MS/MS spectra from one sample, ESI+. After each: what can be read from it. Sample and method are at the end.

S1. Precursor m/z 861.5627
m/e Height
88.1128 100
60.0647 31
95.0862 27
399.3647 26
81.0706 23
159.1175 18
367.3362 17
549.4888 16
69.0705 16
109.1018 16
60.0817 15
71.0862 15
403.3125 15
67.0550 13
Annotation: Small ions: 159.1175 C12H15+, 109.1018 C8H13+, 95.0862 C7H11+, 88.1128 C5H14N+, 81.0706 C6H9+, 71.0862 C5H11+, 69.0705 C5H9+, 67.0550 C5H7+, 60.0817 C3H10N+. Elutes at 934 s.

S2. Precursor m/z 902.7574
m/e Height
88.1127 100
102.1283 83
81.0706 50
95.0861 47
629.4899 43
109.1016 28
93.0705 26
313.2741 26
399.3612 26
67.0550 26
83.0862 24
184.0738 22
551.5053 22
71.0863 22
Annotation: Small ions: 109.1016 C8H13+, 102.1283 C6H16N+, 95.0861 C7H11+, 93.0705 C7H9+, 88.1127 C5H14N+, 83.0862 C6H11+, 81.0706 C6H9+, 71.0863 C5H11+, 67.0550 C5H7+. Elutes at 931 s.

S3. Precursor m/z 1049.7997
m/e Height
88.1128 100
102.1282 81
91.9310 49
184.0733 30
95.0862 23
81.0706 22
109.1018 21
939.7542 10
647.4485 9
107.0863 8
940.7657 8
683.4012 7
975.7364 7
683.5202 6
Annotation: Small ions: 109.1018 C8H13+, 107.0863 C8H11+, 102.1282 C6H16N+, 95.0862 C7H11+, 88.1128 C5H14N+, 81.0706 C6H9+. Elutes at 933 s.

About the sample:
Organism: Homo sapiens
MS platform: Q-Exactive
Preparation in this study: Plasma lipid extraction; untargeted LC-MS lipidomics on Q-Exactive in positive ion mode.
Clinical group: early-stage lung cancer
Material: plasma
Method: positive mode LC-MS, Q-Exactive
Data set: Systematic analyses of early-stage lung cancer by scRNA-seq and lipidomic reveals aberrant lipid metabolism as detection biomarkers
